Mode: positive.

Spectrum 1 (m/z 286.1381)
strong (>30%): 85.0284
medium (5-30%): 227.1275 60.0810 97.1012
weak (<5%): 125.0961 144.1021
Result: Low-mass fragments fit 97.1012 C7H13+, 85.0284 C4H5O2+, 60.0810 C3H10N+. Possible markers: 85.0284 (the acylcarnitine marker). It comes off at 11.2 min.

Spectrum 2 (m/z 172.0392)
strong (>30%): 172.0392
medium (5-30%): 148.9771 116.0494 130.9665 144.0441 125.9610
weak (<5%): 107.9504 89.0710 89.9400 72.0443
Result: The ion is C10H6NO2+. Another ion of the same compound would help confirm this. It comes off at 11.2 min.

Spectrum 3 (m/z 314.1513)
strong (>30%): 296.1410 [C16H23ClNO2+] 58.0654 [C3H8N+] 314.1515 [C16H25ClNO3+ (precursor)]
medium (5-30%): 169.0048 [C8H6ClO2+] 235.0879 [C14H16ClO+] 110.0964 [C7H12N+] 184.0735 [C6H15ClNO3+]
weak (<5%): 104.1069
Result: Ion formula probably C16H25ClNO3+. It comes off at 11.3 min.
Candidates for C16H24ClNO3 [M+H]+, with the chance of each: COc1cc(C2(O)CCCCC2C[N+](C)(C)[O-])ccc1Cl (in silico), p=0.06 | COc1ccc(Cl)cc1C1(O)CCCCC1C[N+](C)(C)[O-] (in silico), p=0.04 | not listed, p=0.90

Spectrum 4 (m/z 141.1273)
strong (>30%): 141.1274 [C9H17O+ (precursor)] 71.0856 [C5H11+] 71.0492 [C4H7O+] 99.0804 [C6H11O+]
medium (5-30%): 81.0699 [C6H9+] 100.0242 118.0347 113.9636 95.0853 [C7H11+] 72.9371
Result: C9H17O+; most likely C9H16O as [M+H]+. No structure assigned. It comes off at 11.3 min.

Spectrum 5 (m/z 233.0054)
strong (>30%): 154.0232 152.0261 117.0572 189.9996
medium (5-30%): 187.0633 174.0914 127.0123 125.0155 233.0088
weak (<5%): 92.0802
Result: Ion formula probably C9H9Cl2N2O+. What was isolated is the M+2 isotope of that ion. It comes off at 11.3 min.

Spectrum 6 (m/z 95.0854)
strong (>30%): 95.0855 [C7H11+ (precursor)] 67.0543 [C5H7+]
medium (5-30%): 55.0545 [C4H7+] 72.0278 93.0697
weak (<5%): 81.0331 53.9977 53.0389 [C4H5+] 54.0342 71.0291
Result: Ion formula probably C7H11+. Possibly formed in the source. It comes off at 11.3 min.

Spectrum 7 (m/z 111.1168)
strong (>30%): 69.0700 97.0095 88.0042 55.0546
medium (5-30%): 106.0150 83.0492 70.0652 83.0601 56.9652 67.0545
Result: The ion is C8H15+. It comes off at 11.3 min.

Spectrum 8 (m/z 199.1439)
strong (>30%): 74.0964 [C4H12N+] 139.1117 [C9H15O+] 100.0756 [C5H10NO+] 156.1381 [C9H18NO+]
medium (5-30%): 61.0398 138.1275 [C9H16N+] 139.0753 [C8H11O2+] 99.0806 [C6H11O+] 121.1012 [C9H13+] 83.0490 [C5H7O+]
Result: The ion is C10H19N2O2+. A better scan would help confirm this. It comes off at 11.4 min.

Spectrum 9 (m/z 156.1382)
strong (>30%): 105.0729 156.1384 [C9H18NO+ (precursor)] 133.1043 139.1117 [C9H15O+]
medium (5-30%): 93.0698 [C7H9+] 69.0699 [C5H9+] 83.0490 [C5H7O+] 114.9657 113.9639 97.1011 [C7H13+]
Result: The ion is C9H18NO+. It comes off at 11.4 min.

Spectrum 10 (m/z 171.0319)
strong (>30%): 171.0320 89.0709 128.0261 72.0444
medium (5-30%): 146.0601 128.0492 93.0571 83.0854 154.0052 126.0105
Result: The ion is C7H8ClN2O+. It comes off at 11.4 min.

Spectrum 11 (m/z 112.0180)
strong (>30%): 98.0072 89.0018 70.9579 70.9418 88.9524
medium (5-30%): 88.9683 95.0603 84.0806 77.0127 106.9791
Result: Reads as inorganic or metal-containing ion. A better scan would help confirm this. It comes off at 11.4 min.

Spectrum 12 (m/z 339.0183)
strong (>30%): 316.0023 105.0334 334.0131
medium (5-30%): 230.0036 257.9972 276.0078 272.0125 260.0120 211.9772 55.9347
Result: Reads as iron adduct ion (FeC16H13NO4+). It comes off at 11.4 min.

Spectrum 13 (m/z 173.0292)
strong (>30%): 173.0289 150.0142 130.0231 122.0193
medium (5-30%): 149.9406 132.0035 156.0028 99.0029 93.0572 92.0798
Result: Precursor loses NH3 to 156.0028, HNCO to 130.0231. It comes off at 11.4 min.

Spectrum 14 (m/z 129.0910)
strong (>30%): 55.9347 83.0855 [C6H11+]
medium (5-30%): 69.0700 [C5H9+] 88.9684 55.0545 [C4H7+] 111.0800 [C7H11O+] 87.0805 [C5H11O+] 129.0910 [C7H13O2+ (precursor)] 70.9578 106.9793
Result: C7H13O2+; most likely C7H12O2 as [M+H]+. No structure assigned. It comes off at 11.5 min.
Candidates for C7H12O2 [M+H]+, with the chance of each: 5-propyloxolan-2-one, CCCC1CCC(=O)O1, p=0.04 | CC1CCC(=O)OC1C, p=0.04 | CCC1CCCC(=O)O1, p=0.03 | not listed, p=0.89

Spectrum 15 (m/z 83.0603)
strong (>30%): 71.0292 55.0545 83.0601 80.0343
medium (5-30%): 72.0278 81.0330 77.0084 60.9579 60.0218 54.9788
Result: C4H7N2+; most likely C4H6N2 as [M+H]+. No structure assigned. It comes off at 11.5 min.

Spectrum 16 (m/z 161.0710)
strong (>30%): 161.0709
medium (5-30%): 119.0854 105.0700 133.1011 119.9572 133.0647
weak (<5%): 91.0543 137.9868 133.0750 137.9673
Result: Ion formula probably C9H9N2O+. This spectrum alone may not be enough to confirm it. It comes off at 11.5 min.

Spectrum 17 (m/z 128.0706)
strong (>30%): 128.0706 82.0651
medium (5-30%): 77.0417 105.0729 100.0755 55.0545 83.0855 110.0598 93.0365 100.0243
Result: Tentative formulas, best first: C6H10NO2+, score 0.79. Top candidate: [M+H]+ of C6H9NO2. Under C6H10NO2+: main product ions: 110.0598 C6H8NO+, 100.0755 C5H10NO+, 82.0651 C5H8N+, 55.0545 C4H7+. Precursor loses CO to 100.0755, CH2O2 to 82.0651. It comes off at 11.5 min.

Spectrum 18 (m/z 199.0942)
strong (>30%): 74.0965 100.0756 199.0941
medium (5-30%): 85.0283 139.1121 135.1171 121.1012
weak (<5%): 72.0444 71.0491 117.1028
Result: Unassigned. It comes off at 11.7 min.

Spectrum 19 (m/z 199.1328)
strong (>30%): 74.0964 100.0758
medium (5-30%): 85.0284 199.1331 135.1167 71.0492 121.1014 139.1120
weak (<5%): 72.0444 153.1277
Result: The ion is C11H19O3+. Some main peaks are unassigned, so the spectrum may be mixed. It comes off at 11.7 min.

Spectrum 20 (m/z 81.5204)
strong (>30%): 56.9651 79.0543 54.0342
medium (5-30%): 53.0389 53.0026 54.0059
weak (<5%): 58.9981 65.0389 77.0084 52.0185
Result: Unassigned. It comes off at 11.7 min.

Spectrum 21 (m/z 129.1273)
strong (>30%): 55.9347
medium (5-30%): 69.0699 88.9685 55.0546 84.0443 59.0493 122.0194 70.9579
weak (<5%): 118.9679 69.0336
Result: C8H17O+; most likely C8H16O as [M+H]+. No structure assigned. It comes off at 11.7 min.

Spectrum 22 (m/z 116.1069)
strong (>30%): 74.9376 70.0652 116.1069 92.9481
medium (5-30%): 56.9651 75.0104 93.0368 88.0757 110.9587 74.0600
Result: The ion is C6H14NO+. It comes off at 11.7 min.

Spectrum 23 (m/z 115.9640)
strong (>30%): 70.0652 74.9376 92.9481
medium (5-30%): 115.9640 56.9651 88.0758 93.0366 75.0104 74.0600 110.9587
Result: Reads as nickel adduct ion (NiC2H4NO+). It comes off at 11.8 min.

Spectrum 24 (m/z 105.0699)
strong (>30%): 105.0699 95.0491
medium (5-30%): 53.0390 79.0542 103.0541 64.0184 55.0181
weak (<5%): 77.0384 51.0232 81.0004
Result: The ion is C8H9+. It comes off at 11.8 min.

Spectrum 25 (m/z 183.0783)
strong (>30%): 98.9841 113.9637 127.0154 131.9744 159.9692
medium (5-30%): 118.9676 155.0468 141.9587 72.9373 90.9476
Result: Ion formula probably C11H12NaO+. Another ion of the same compound would help confirm this. Some main peaks are unassigned, so the spectrum may be mixed. It comes off at 11.8 min.

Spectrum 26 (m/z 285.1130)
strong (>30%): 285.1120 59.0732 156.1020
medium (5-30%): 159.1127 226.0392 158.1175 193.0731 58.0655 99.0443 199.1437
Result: Precursor loses C3H9N to 226.0392. Low-mass fragments fit 159.1127 C7H15N2O2+, 158.1175 C8H16NO2+, 156.1020 C8H14NO2+, 99.0443 C5H7O2+, 58.0655 C3H8N+. It comes off at 11.8 min.

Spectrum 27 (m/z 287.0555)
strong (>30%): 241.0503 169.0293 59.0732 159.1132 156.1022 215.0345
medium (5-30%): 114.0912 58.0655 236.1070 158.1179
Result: Tentative formulas, best first: C9H17Cl2N2O4+, score 0.11; C13H13ClN2NaO2+, score 0.10. Precursor loses CH2O2 to 241.0503. Low-mass fragments fit 58.0655 C3H8N+. It comes off at 11.8 min.

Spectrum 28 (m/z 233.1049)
strong (>30%): 154.1227 [C9H16NO+] 190.0992 [C9H17ClNO+] 61.0399
medium (5-30%): 137.0961 [C9H13O+] 109.1010 [C8H13+] 95.0856 [C7H11+] 119.0855 [C9H11+] 174.0914 173.0730 [C9H14ClO+] 67.0542 [C5H7+]
Result: Ion formula probably C10H18ClN2O2+. It comes off at 11.8 min.
Candidates for C10H17ClN2O2 [M+H]+, with the chance of each: NC(=O)CC1(CC(=O)NCl)CCCCC1 (in silico), p=0.16 | not listed, p=0.84

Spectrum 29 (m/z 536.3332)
strong (>30%): 184.0733 [C5H15NO4P+] 104.1069 [C5H14NO+] 536.3350 [C26H51NO8P+ (precursor)]
medium (5-30%): 518.3239 [C26H49NO7P+] 86.0961 [C5H12N+]
weak (<5%): 258.1081 60.0810
Result: A weak lead: LPC 18:2;O, C26H50NO8P, [M+H]+. It comes off at 11.8 min.

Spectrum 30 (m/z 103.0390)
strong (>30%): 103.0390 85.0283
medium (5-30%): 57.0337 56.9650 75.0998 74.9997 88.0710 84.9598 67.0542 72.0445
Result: C4H7O3+; most likely C4H6O3 as [M+H]+. No structure assigned. It comes off at 11.8 min.

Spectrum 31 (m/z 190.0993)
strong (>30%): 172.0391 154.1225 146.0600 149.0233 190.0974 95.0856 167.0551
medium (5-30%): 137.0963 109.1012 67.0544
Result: Precursor loses HCl to 154.1225. Low-mass fragments fit 154.1225 C9H16NO+, 137.0963 C9H13O+, 109.1012 C8H13+, 95.0856 C7H11+, 67.0544 C5H7+. It comes off at 11.9 min.

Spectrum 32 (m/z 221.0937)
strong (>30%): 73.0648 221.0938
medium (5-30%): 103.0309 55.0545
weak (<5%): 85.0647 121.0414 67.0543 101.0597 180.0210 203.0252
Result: Tentative formulas, best first: C9H18O4P+, score 0.47. Low-mass fragments fit 73.0648 C4H9O+, 55.0545 C4H7+. It comes off at 11.9 min.

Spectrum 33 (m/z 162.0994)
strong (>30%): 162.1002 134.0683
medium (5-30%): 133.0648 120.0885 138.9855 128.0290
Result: The ion is C11H13O+. What was isolated is the M+1 isotope of that ion. It comes off at 11.9 min.

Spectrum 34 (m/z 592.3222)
strong (>30%): 533.2484 [C23H43NaO10P+] 104.1070 [C5H14NO+]
medium (5-30%): 409.2555 [C21H38NaO6+] 592.3219 [C26H52NNaO10P+ (precursor)] 86.0964 [C5H12N+] 184.0732
Result: Ion formula probably C26H52NNaO10P+. Class: Glycerophospholipids. It comes off at 12.0 min.

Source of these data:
Sample origin: Homo sapiens
Sample: material: serum (reference material SRM 909c); method: LC-MS/MS positive, data-dependent MS2 setting IE1
Project: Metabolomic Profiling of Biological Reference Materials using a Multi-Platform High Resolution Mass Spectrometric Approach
